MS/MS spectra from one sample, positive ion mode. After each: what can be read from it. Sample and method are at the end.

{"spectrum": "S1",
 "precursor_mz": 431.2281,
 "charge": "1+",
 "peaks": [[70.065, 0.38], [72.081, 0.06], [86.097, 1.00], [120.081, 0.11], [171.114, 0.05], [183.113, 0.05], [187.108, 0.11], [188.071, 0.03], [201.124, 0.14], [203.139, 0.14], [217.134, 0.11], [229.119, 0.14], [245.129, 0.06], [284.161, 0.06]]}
By mass alone: 120.081 C8H10N+, 86.097 C5H12N+, 72.081 C4H10N+, 70.065 C4H8N+. Ranked ion formulas (unconfirmed): C22H31N4O5+ 0.25. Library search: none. Observed at 155 s.

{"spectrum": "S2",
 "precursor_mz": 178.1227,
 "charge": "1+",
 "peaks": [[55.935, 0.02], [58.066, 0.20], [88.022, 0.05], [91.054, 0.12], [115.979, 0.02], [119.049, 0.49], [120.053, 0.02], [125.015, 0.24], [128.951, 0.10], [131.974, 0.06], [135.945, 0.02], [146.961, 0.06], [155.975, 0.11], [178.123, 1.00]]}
Ion C11H16NO+, likely [M+H]+ of C11H15NO; structure open. This scan alone may not settle the call. Observed at 149 s.
Fragment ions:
  58.066 C3H8N+ (C8H8O lost)
  91.054 C7H7+ (C4H9NO lost)
  119.049 C8H7O+ (C3H9N lost)
  178.123 C11H16NO+ (precursor)

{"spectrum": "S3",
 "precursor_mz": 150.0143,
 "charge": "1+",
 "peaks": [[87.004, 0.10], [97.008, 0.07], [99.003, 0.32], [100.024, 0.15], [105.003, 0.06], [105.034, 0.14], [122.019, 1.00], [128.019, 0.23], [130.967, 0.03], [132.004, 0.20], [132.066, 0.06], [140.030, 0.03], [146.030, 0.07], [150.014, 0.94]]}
Losses from the precursor: H2O to 132.004, CO to 122.019. No confident formula. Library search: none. Observed at 168 s.

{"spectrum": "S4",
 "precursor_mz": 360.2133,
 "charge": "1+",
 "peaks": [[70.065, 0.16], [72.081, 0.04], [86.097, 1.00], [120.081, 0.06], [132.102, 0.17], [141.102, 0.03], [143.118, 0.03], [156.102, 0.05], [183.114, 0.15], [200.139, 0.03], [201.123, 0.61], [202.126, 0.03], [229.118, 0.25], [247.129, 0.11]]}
[M+H]+ of C16H29N3O6; a weak lead is Leu-Asp-Ile, CCC(C)C(NC(=O)C(CC(=O)O)NC(=O)C(N)CC(C)C)C(=O)O or something close to it. Observed at 165 s.
Fragment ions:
  70.065 C4H8N+
  72.081 C4H10N+
  86.097 C5H12N+
  120.081 C8H10N+
  132.102 C6H14NO2+
  156.102 C8H14NO2+
  183.114 C9H15N2O2+ (C7H15NO4 lost)
  201.123 C9H17N2O3+ (C7H13NO3 lost)
  229.118 C10H17N2O4+ (C6H13NO2 lost)
  247.129 C10H19N2O5+ (C6H11NO lost)
Chance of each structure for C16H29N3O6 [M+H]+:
  Ile-Asp-Ile, CCC(C)C(N)C(=O)NC(CC(=O)O)C(=O)NC(C(=O)O)C(C)CC (13%)
  Leu-Asp-Ile, CCC(C)C(NC(=O)C(CC(=O)O)NC(=O)C(N)CC(C)C)C(=O)O (8%)
  Ile-Asp-Leu, CCC(C)C(N)C(=O)NC(CC(=O)O)C(=O)NC(CC(C)C)C(=O)O (6%)
  Leu-Asp-Leu, CC(C)CC(N)C(=O)NC(CC(=O)O)C(=O)NC(CC(C)C)C(=O)O (6%)
  something else (67%)

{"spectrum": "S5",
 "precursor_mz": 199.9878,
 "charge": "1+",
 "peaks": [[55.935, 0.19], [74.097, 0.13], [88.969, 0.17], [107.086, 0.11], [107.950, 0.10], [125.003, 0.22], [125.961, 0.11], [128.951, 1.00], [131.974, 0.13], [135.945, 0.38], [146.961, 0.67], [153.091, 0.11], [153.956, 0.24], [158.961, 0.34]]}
Reads as inorganic or metal-containing ion. Observed at 164 s.

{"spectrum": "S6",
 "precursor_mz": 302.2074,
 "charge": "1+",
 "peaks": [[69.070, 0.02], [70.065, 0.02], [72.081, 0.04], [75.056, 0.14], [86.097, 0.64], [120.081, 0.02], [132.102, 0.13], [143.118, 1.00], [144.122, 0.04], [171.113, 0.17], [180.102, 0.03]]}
[M+H]+ of C14H27N3O4; a weak lead is Gly-Leu-Ile, CCC(C)C(NC(=O)C(CC(C)C)NC(=O)CN)C(=O)O or something close to it. Observed at 158 s.
Fragment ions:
  75.056 C2H7N2O+
  86.097 C5H12N+
  132.102 C6H14NO2+ (C8H14N2O2 lost)
  143.118 C7H15N2O+ (C7H13NO3 lost)
  171.113 C8H15N2O2+ (C6H13NO2 lost)
Chance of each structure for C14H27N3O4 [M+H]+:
  Gly-Ile-Ile, CCC(C)C(NC(=O)C(NC(=O)CN)C(C)CC)C(=O)O (17%)
  Gly-Leu-Ile, CCC(C)C(NC(=O)C(CC(C)C)NC(=O)CN)C(=O)O (5%)
  Gly-Ile-Leu, CCC(C)C(NC(=O)CN)C(=O)NC(CC(C)C)C(=O)O (4%)
  something else (74%)

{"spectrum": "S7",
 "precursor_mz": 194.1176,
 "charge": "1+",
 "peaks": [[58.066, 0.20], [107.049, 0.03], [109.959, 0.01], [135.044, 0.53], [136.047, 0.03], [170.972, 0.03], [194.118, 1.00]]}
Tentatively (4-carboxyphenyl)methyl-trimethylazanium, C[N+](C)(C)Cc1ccc(C(=O)O)cc1 (C11H16NO2, [M]+). Observed at 144 s.
Fragment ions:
  58.066 C3H8N+ (C8H8O2 lost)
  107.049 C7H7O+ (C4H9NO lost)
  135.044 C8H7O2+ (C3H9N lost)
  194.118 C11H16NO2+ (precursor)
Chance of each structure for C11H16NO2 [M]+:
  (4-carboxyphenyl)methyl-trimethylazanium, C[N+](C)(C)Cc1ccc(C(=O)O)cc1 (57%)
  (3-carboxyphenyl)methyl-trimethylazanium, C[N+](C)(C)Cc1cccc(C(=O)O)c1 (6%)
  something else (37%)

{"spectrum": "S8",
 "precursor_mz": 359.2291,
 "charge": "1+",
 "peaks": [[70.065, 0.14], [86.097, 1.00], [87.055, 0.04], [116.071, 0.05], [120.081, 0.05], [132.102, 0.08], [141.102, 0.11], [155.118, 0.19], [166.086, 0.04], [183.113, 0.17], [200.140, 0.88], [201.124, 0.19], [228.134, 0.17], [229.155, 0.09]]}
[M+H]+ of C16H30N4O5; a weak lead is Asn-Leu-Ile, CCC(C)C(NC(=O)C(CC(C)C)NC(=O)C(N)CC(N)=O)C(=O)O or something close to it. Observed at 157 s.
Fragment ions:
  70.065 C4H8N+
  86.097 C5H12N+
  116.071 C5H10NO2+
  120.081 C8H10N+
  132.102 C6H14NO2+
  141.102 C7H13N2O+
  155.118 C8H15N2O+
  166.086 C9H12NO2+ (C7H19N3O3 lost)
  183.113 C9H15N2O2+ (C7H16N2O3 lost)
  200.140 C9H18N3O2+ (C7H13NO3 lost)
  201.124 C9H17N2O3+ (C7H14N2O2 lost)
  228.134 C10H18N3O3+ (C6H13NO2 lost)
  229.155 C11H21N2O3+ (C5H10N2O2 lost)

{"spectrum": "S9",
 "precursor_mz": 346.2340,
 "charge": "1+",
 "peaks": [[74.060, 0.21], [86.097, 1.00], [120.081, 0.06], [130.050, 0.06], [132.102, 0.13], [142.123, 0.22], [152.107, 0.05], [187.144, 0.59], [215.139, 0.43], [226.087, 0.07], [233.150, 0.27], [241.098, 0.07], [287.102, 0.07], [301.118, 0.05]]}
[M+H]+ of C16H31N3O5; a weak lead is Thr-Leu-Ile, CCC(C)C(NC(=O)C(CC(C)C)NC(=O)C(N)C(C)O)C(=O)O or something close to it. Observed at 162 s.
Fragment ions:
  74.060 C3H8NO+
  86.097 C5H12N+
  120.081 C8H10N+
  130.050 C5H8NO3+
  132.102 C6H14NO2+
  142.123 C8H16NO+
  152.107 C9H14NO+ (C7H18N2O4 lost)
  187.144 C9H19N2O2+ (C7H13NO3 lost)
  215.139 C10H19N2O3+ (C6H13NO2 lost)
  233.150 C10H21N2O4+ (C6H11NO lost)
Chance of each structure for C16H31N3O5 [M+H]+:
  Thr-Ile-Ile, CCC(C)C(NC(=O)C(NC(=O)C(N)C(C)O)C(C)CC)C(=O)O (13%)
  Thr-Ile-Leu, CCC(C)C(NC(=O)C(N)C(C)O)C(=O)NC(CC(C)C)C(=O)O (7%)
  Thr-Leu-Ile, CCC(C)C(NC(=O)C(CC(C)C)NC(=O)C(N)C(C)O)C(=O)O (5%)
  something else (75%)

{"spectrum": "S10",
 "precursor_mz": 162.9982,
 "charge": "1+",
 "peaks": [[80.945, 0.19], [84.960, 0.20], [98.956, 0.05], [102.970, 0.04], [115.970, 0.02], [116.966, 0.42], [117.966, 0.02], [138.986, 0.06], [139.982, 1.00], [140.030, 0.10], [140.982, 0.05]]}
Reads as inorganic or metal-containing ion. Observed at 150 s.

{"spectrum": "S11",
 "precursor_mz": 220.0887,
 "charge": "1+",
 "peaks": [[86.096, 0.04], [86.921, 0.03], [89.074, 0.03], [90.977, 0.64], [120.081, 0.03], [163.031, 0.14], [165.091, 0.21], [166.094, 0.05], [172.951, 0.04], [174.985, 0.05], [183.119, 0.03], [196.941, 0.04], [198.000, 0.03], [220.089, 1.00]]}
Composition C13H15ClN+; not identified further. Another ion of the same compound would help confirm this. Observed at 153 s.

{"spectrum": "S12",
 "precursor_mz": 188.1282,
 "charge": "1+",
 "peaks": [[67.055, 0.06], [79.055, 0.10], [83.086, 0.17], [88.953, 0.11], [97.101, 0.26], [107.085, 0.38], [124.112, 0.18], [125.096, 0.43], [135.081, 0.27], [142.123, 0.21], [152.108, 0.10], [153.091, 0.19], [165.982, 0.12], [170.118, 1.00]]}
Tentatively 9-amino-9-oxononanoic acid, NC(=O)CCCCCCCC(=O)O (C9H17NO3, [M+H]+). Likely class: Fatty Acyls. Observed at 154 s.
Fragment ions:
  67.055 C5H7+ (C4H11NO3 lost)
  79.055 C6H7+ (C3H11NO3 lost)
  83.086 C6H11+ (C3H7NO3 lost)
  97.101 C7H13+ (C2H5NO3 lost)
  107.085 C8H11+ (CH7NO3 lost)
  124.112 C8H14N+ (CH2O2 + H2O lost)
  125.096 C8H13O+ (CH5NO2 lost)
  135.081 C9H11O+ (2 H2O + NH3 lost)
  142.123 C8H16NO+ (CH2O2 lost)
  152.108 C9H14NO+ (2 H2O lost)
  153.091 C9H13O2+ (H2O + NH3 lost)
  170.118 C9H16NO2+ (H2O lost)
Chance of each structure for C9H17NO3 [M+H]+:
  9-amino-9-oxononanoic acid, NC(=O)CCCCCCCC(=O)O (52%)
  8-amino-7-oxononanoic acid, CC(N)C(=O)CCCCCC(=O)O (7%)
  8-amino-2-methyl-8-oxooctanoic acid, CC(CCCCCC(N)=O)C(=O)O (5%)
  something else (36%)

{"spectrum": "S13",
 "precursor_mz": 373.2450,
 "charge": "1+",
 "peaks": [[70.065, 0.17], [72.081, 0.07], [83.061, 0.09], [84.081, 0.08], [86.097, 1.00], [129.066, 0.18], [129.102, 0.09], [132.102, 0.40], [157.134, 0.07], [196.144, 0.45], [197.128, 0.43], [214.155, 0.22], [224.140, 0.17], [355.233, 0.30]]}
[M+H]+ of C17H32N4O5; a weak lead is Gln-Leu-Ile, CCC(C)C(NC(=O)C(CC(C)C)NC(=O)C(N)CCC(N)=O)C(=O)O or something close to it. Observed at 147 s.
Fragment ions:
  70.065 C4H8N+
  72.081 C4H10N+
  83.061 C4H7N2+
  84.081 C5H10N+
  86.097 C5H12N+
  129.066 C5H9N2O2+
  129.102 C6H13N2O+
  132.102 C6H14NO2+
  157.134 C8H17N2O+
  196.144 C10H18N3O+ (C7H15NO4 lost)
  197.128 C10H17N2O2+ (C7H16N2O3 lost)
  214.155 C10H20N3O2+ (C7H13NO3 lost)
  224.140 C13H20O3+•
  355.233 C17H31N4O4+ (H2O lost)
Chance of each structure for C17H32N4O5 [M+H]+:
  Gln-Ile-Leu, CCC(C)C(NC(=O)C(N)CCC(N)=O)C(=O)NC(CC(C)C)C(=O)O (8%)
  Gln-Leu-Ile, CCC(C)C(NC(=O)C(CC(C)C)NC(=O)C(N)CCC(N)=O)C(=O)O (5%)
  Gln-Leu-Leu, CC(C)CC(NC(=O)C(CC(C)C)NC(=O)C(N)CCC(N)=O)C(=O)O (5%)
  something else (82%)

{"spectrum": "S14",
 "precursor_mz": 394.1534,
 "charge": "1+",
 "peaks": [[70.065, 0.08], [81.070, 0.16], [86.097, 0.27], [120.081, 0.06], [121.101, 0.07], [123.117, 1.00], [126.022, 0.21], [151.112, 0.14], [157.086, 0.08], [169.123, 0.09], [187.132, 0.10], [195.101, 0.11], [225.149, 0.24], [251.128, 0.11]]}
Tentative composition C16H28NO8S+. Observed at 170 s.
Fragment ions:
  70.065 C4H8N+
  81.070 C6H9+
  86.097 C5H12N+
  120.081 C8H10N+
  121.101 C9H13+
  123.117 C9H15+
  126.022 C2H8NO3S+
  151.112 C10H15O+
  157.086 C8H13O3+
  169.123 C10H17O2+
  187.132 C10H19O3+
  195.101 C11H15O3+ (C5H13NO5S lost)
  225.149 C13H21O3+ (C3H7NO5S lost)
  251.128 C14H19O4+ (C2H9NO4S lost)

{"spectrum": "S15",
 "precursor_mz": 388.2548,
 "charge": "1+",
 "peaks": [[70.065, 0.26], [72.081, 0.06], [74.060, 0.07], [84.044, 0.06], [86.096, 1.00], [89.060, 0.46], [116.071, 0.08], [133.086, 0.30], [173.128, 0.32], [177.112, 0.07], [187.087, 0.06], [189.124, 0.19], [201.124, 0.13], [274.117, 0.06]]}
Composition C16H38NO9+; not identified further. This scan alone may not settle the call. Observed at 153 s.
Fragment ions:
  89.060 C4H9O2+
  133.086 C6H13O3+
  177.112 C8H17O4+

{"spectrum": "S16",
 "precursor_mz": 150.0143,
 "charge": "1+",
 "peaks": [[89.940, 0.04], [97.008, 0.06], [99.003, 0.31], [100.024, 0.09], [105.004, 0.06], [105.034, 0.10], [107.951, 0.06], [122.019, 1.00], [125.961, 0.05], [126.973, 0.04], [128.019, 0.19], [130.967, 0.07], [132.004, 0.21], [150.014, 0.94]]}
Losses from the precursor: H2O to 132.004, CO to 122.019. No confident formula. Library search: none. Observed at 140 s.

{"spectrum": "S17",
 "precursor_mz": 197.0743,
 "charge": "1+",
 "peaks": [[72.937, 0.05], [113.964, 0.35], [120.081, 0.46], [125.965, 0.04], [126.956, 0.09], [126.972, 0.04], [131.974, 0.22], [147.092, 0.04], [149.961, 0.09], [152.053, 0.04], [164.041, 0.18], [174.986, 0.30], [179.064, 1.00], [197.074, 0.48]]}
Losses from the precursor: H2O to 179.064. By mass alone: 120.081 C8H10N+. No confident formula. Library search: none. Observed at 145 s.

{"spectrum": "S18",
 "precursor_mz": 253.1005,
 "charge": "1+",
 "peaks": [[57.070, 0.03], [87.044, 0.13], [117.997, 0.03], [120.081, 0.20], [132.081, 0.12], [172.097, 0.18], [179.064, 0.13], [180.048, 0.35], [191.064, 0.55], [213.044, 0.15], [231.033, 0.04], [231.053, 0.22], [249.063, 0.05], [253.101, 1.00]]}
Tentative composition C12H17N2O2S+. This scan alone may not settle the call. Observed at 161 s.
Fragment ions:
  57.070 C4H9+ (C8H8N2O2S lost)
  87.044 C4H7O2+ (C8H10N2S lost)
  120.081 C8H10N+ (C4H7NO2S lost)
  132.081 C9H10N+ (C3H7NO2S lost)
  179.064 C9H11N2S+ (C3H6O2 lost)
  180.048 C9H10NOS+ (C3H7NO lost)
  191.064 C10H11N2S+ (C2H6O2 lost)
  253.101 C12H17N2O2S+ (precursor)

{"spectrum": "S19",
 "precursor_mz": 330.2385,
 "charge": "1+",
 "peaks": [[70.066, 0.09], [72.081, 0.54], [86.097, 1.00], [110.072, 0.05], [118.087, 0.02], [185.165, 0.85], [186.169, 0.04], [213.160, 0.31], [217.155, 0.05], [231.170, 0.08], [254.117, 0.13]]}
Ion C16H32N3O4+, likely [M+H]+ of C16H31N3O4; structure open. Observed at 146 s.
Fragment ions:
  70.066 C4H8N+
  72.081 C4H10N+
  86.097 C5H12N+
  110.072 C5H8N3+
  185.165 C10H21N2O+ (C6H11NO3 lost)
  213.160 C11H21N2O2+ (C5H11NO2 lost)
  217.155 C10H21N2O3+ (C6H11NO lost)
  231.170 C11H23N2O3+ (C5H9NO lost)
Chance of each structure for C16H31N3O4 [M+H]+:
  Leu-Val-Val, CC(C)CC(N)C(=O)NC(C(=O)NC(C(=O)O)C(C)C)C(C)C (11%)
  Ile-Val-Val, CCC(C)C(N)C(=O)NC(C(=O)NC(C(=O)O)C(C)C)C(C)C (5%)
  Val-Ile-Val, CCC(C)C(NC(=O)C(N)C(C)C)C(=O)NC(C(=O)O)C(C)C (5%)
  Val-Leu-Val, CC(C)CC(NC(=O)C(N)C(C)C)C(=O)NC(C(=O)O)C(C)C (3%)
  something else (76%)

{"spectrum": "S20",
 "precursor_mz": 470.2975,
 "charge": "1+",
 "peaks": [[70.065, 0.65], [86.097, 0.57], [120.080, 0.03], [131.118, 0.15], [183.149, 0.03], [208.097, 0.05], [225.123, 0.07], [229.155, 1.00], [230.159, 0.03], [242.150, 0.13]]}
[M+H]+ of C22H39N5O6; a weak lead is CCC(C)C(NC(=O)C1CCCN1C(=O)C(CCC(N)=O)NC(=O)C(N)CC(C)C)C(=O)O or something close to it. Observed at 157 s.
Fragment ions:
  70.065 C4H8N+
  86.097 C5H12N+
  131.118 C6H15N2O+
  208.097 C11H14NO3+
  225.123 C11H17N2O3+
  229.155 C11H21N2O3+
  242.150 C11H20N3O3+

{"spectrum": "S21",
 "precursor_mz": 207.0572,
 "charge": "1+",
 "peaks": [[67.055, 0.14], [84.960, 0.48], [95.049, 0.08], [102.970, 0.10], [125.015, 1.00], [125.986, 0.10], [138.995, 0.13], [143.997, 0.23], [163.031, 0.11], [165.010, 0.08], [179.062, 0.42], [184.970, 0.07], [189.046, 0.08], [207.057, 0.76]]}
Composition C12H12ClO+; not identified further. This scan alone may not settle the call. Observed at 145 s.
Fragment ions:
  67.055 C5H7+ (C7H5ClO lost)
  95.049 C6H7O+ (C6H5Cl lost)
  125.015 C7H6Cl+ (C5H6O lost)
  125.986 C6H3ClO+•
  138.995 C7H4ClO+ (C5H8 lost)
  163.031 C10H8Cl+ (C2H4O lost)
  165.010 C9H6ClO+ (C3H6 lost)
  179.062 C11H12Cl+ (CO lost)
  189.046 C12H10Cl+ (H2O lost)
  207.057 C12H12ClO+ (precursor)
Chance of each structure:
  2-(2-chlorophenyl)-2-hydroxycyclohexan-1-one, O=C1CCCCC1(O)c1ccccc1Cl as [M+H-H2O]+ (20%)
  2-(4-chlorophenyl)cyclohex-2-en-1-one, O=C1CCCC=C1c1ccc(Cl)cc1 as [M+H]+ (4%)
  2-[(2-chlorophenyl)methylidene]cyclopentan-1-one, O=C1CCCC1=Cc1ccccc1Cl as [M+H]+ (3%)
  something else (73%)

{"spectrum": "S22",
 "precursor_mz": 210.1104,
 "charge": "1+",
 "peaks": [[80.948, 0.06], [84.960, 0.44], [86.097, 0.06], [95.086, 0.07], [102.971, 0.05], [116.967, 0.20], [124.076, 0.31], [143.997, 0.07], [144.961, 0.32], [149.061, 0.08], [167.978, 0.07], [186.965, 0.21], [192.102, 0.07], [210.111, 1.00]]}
Reads as inorganic or metal-containing ion. This scan alone may not settle the call. Observed at 154 s.

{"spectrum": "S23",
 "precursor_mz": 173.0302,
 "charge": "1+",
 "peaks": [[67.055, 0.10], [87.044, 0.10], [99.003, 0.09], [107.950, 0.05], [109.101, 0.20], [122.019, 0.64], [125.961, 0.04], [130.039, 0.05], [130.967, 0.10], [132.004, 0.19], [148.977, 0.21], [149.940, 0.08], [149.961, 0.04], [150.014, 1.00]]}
Reads as inorganic or metal-containing ion. This scan alone may not settle the call. Observed at 159 s.

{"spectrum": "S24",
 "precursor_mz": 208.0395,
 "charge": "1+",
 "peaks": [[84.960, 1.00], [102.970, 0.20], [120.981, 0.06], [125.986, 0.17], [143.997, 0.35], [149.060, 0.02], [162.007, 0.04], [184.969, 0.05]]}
Probably not a sample metabolite as such: calcium adduct ion, CaC7H10N3O2+. Observed at 170 s.

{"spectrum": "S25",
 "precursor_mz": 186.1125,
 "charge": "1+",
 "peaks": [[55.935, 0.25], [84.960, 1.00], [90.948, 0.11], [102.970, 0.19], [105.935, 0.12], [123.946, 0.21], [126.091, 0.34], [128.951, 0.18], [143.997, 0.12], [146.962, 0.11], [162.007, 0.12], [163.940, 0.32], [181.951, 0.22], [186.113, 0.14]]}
Ion C9H16NO3+, likely [M+H]+ of C9H15NO3; structure open. Some main peaks are unassigned, so the spectrum may be mixed. Observed at 159 s.

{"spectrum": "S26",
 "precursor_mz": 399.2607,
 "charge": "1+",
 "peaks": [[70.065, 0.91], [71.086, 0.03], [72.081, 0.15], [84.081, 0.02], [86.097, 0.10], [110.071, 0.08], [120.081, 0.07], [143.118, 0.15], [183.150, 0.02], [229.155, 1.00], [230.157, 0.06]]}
[M+H]+ of C19H34N4O5; a weak lead is CCC(C)C(NC(=O)C1CCCN1C(=O)C(NC(=O)C(C)N)C(C)C)C(=O)O or something close to it. Observed at 154 s.
Fragment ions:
  70.065 C4H8N+
  72.081 C4H10N+
  86.097 C5H12N+
  110.071 C5H8N3+
  120.081 C8H10N+
  143.118 C7H15N2O+
  229.155 C11H21N2O3+ (C8H14N2O2 lost)
Chance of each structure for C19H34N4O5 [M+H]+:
  CCC(C)C(NC(=O)C1CCCN1C(=O)C(NC(=O)C(C)N)C(C)C)C(=O)O (36%)
  CC(C)CC(NC(=O)C1CCCN1C(=O)C(NC(=O)C(C)N)C(C)C)C(=O)O (in silico) (3%)
  something else (61%)

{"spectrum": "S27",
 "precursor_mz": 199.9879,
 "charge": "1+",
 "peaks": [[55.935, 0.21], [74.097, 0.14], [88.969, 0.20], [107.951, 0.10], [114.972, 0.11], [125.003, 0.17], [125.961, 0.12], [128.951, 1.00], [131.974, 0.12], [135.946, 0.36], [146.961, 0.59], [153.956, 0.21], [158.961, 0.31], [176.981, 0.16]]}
Reads as inorganic or metal-containing ion. Observed at 140 s.

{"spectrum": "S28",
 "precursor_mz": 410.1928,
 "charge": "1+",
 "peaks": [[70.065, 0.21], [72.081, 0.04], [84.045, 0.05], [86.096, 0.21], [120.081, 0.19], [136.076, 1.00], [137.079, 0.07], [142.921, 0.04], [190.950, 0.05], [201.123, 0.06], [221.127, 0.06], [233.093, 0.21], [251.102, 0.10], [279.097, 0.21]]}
[M+H]+ of C19H27N3O7; a weak lead is Tyr-Ile-Asp, CCC(C)C(NC(=O)C(N)Cc1ccc(O)cc1)C(=O)NC(CC(=O)O)C(=O)O or something close to it. Observed at 154 s.
Fragment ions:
  70.065 C4H8N+
  84.045 C4H6NO+
  86.096 C5H12N+
  120.081 C8H10N+
  136.076 C8H10NO+
  201.123 C9H17N2O3+
  233.093 C12H13N2O3+ (C7H15NO4 lost)
  251.102 C12H15N2O4+ (C7H13NO3 lost)
  279.097 C13H15N2O5+ (C6H13NO2 lost)

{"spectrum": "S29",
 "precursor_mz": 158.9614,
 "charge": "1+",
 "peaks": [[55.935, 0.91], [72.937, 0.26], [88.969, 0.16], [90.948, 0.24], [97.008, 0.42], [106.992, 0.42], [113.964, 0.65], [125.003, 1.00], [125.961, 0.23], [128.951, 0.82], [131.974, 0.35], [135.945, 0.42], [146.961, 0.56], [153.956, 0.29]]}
Reads as inorganic or metal-containing ion. Observed at 149 s.

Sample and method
Sample origin: Mus musculus
Mass spectrometer: Q Exactive
Preparation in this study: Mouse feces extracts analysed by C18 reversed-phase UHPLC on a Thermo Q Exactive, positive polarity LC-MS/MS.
Medium: high-fat diet
Material: feces
Dataset: SEED - Fpr1
Keywords: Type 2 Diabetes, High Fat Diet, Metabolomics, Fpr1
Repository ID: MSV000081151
